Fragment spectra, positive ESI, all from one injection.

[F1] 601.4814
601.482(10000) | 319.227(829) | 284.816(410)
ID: Ion formula probably C38H65O5+. This scan alone may not settle the call. Retention 10.6 min.
Peaks: 319.227: C20H31O3+; 601.482: C38H65O5+ (precursor)

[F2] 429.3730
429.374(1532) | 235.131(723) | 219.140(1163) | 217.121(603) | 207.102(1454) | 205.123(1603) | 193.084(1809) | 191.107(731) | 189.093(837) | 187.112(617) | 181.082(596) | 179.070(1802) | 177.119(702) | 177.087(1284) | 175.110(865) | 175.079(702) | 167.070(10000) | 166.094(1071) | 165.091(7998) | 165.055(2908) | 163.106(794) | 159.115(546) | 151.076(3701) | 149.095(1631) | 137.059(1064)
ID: Ion formula C29H49O2+; adduct and structure open. This scan alone may not settle the call. Some main peaks are unassigned, so the spectrum may be mixed. Retention 10.7 min.

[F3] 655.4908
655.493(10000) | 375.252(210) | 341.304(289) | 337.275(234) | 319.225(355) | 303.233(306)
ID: Ion formula probably C39H68NaO6+. This scan alone may not settle the call. Retention 10.8 min.
Peaks: 341.304: C21H41O3+; 375.252: C23H35O4+; 655.493: C39H68NaO6+ (precursor)

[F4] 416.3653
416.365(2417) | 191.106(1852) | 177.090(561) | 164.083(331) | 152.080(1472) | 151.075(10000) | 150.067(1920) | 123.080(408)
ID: Ranked ion formulas (unconfirmed): C24H51NO2P+, score 0.45. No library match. Retention 10.9 min.

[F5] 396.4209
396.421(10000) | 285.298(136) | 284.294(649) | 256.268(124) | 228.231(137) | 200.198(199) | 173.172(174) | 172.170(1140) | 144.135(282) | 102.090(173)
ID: Tentatively 16-methyl-N-octylheptadecanamide, CCCCCCCCNC(=O)CCCCCCCCCCCCCCC(C)C or a related isomer (C26H53NO, [M+H]+). This scan alone may not settle the call. Retention 10.9 min.
Peaks: 172.170: C10H22NO+; 228.231: C14H30NO+; 284.294: C18H38NO+; 396.421: C26H54NO+ (precursor)
Ranked candidates for C26H53NO [M+H]+: N-octadecyloctanamide, CCCCCCCCCCCCCCCCCCNC(=O)CCCCCCC 0.30; 16-methyl-N-octylheptadecanamide, CCCCCCCCNC(=O)CCCCCCCCCCCCCCC(C)C 0.16; N,N-dibutyloctadecanamide, CCCCCCCCCCCCCCCCCC(=O)N(CCCC)CCCC 0.03; other 0.51

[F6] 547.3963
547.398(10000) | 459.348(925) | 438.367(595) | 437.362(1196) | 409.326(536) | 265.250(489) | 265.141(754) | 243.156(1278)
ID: Ion formula probably C31H56NaO6+. Retention 10.9 min.
Peaks: 243.156: C11H24NaO4+; 265.141: C13H22NaO4+; 265.250: C16H34NaO+; 409.326: C23H46NaO4+; 437.362: C27H49O4+; 459.348: C29H47O4+ (loss of C2H9NaO2); 547.398: C31H56NaO6+ (precursor)

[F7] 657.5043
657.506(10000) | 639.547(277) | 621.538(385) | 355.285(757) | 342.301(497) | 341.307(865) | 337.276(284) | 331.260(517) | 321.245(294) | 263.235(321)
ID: Ion formula probably C39H70NaO6+. Retention 11.1 min.

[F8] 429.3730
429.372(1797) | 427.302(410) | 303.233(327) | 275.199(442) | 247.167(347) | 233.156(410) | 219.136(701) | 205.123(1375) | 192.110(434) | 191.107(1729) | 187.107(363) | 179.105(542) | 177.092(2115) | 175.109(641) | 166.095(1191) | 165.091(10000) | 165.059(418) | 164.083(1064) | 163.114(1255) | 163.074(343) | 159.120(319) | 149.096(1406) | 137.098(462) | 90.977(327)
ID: Ion formula C29H49O2+; adduct and structure open. Likely class: Prenol lipids. This scan alone may not settle the call. Retention 11.1 min.
Peaks: 149.096: C10H13O+; 164.083: C10H12O2+•; 165.091: C10H13O2+; 191.107: C12H15O2+; 219.136: C14H19O2+; 275.199: C18H27O2+; 429.372: C29H49O2+ (precursor)
Ranked candidates for C29H48O2 [M+H]+: C=C(C)CCCC(C)CCCC(C)CCCC1(C)CCc2c(C)c(O)c(C)c(C)c2O1 0.30; C=C(C)C(CCC(C)CCCC(C)C)CCC1(C)CCc2c(C)c(O)c(C)c(C)c2O1 0.03; other 0.67

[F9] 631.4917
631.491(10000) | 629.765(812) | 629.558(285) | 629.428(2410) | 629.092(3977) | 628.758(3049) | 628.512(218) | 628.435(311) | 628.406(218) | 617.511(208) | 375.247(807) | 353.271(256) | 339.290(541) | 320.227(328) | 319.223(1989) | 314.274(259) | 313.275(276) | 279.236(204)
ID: Ion formula probably C37H68NaO6+. Retention 11.2 min.

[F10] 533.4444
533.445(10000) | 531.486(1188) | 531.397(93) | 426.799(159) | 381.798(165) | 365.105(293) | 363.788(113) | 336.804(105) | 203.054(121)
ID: Ion formula C34H58N2NaO+; adduct and structure open. Another ion of the same compound would help confirm this. Retention 11.2 min.

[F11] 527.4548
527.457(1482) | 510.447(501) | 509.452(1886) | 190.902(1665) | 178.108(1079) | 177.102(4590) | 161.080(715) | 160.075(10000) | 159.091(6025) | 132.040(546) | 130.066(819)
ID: [M+H]+ of C34H58N2O2; probably N-lignoceroyl-5-hydroxytryptamide, CCCCCCCCCCCCCCCCCCCCCCCC(=O)NCCc1c[nH]c2ccc(O)cc12 or a near isomer. Likely class: Indoles and derivatives. Retention 11.2 min.
Peaks: 159.091: C10H11N2+; 160.075: C10H10NO+; 177.102: C10H13N2O+; 527.457: C34H59N2O2+ (precursor)
Ranked candidates for C34H58N2O2 [M+H]+: N-lignoceroyl-5-hydroxytryptamide, CCCCCCCCCCCCCCCCCCCCCCCC(=O)NCCc1c[nH]c2ccc(O)cc12 0.79; other 0.21

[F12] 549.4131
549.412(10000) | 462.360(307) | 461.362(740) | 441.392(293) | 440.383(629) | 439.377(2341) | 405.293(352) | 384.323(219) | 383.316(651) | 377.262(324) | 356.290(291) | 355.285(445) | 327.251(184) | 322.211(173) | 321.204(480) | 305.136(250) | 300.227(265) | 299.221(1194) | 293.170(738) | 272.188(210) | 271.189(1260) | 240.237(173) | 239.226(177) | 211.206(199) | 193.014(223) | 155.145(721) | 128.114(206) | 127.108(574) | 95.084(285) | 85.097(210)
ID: Ion formula probably C31H58NaO6+. Retention 11.3 min.
Peaks: 271.189: C15H27O4+; 299.221: C17H31O4+; 321.204: C17H30NaO4+; 383.316: C23H43O4+; 439.377: C27H51O4+; 441.392: C27H53O4+; 461.362: C29H49O4+ (loss of C2H9NaO2); 549.412: C31H58NaO6+ (precursor)

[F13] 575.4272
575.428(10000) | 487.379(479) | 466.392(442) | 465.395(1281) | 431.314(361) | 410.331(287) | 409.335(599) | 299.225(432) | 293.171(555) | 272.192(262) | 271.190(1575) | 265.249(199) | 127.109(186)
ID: Ion formula probably C33H60NaO6+. This scan alone may not settle the call. Retention 11.3 min.

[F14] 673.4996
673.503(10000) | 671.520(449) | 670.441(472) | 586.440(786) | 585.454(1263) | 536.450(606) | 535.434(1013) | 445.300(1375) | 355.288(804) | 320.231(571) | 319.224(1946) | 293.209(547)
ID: Ion formula probably C39H70NaO7+. This scan alone may not settle the call. Retention 11.3 min.

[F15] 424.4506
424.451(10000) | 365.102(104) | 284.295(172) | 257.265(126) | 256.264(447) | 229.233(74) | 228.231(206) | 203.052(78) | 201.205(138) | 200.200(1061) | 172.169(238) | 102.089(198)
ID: Tentatively N-hexadecyldodecanamide, CCCCCCCCCCCCCCCCNC(=O)CCCCCCCCCCC or a related isomer (C28H57NO, [M+H]+). This scan alone may not settle the call. Retention 11.4 min.
Peaks: 172.169: C10H22NO+; 200.200: C12H26NO+; 228.231: C14H30NO+; 284.295: C18H38NO+; 424.451: C28H58NO+ (precursor)
Ranked candidates for C28H57NO [M+H]+: N-hexadecyldodecanamide, CCCCCCCCCCCCCCCCNC(=O)CCCCCCCCCCC 0.32; N-dodecylhexadecanamide, CCCCCCCCCCCCCCCC(=O)NCCCCCCCCCCCC 0.21; N-tetradecyltetradecanamide, CCCCCCCCCCCCCCNC(=O)CCCCCCCCCCCCC 0.15; other 0.32

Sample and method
Source given for the study: food metagenome
Instrument: maXis
Material: Caramel_candy_chocolate_covered
Setting: solid material, frozen
Food category: food_source_complex
Method: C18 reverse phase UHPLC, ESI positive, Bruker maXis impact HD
Extract: ethanol-water (19:1)
Title: GFOP - Food - Beverage - Data set 1
Keywords: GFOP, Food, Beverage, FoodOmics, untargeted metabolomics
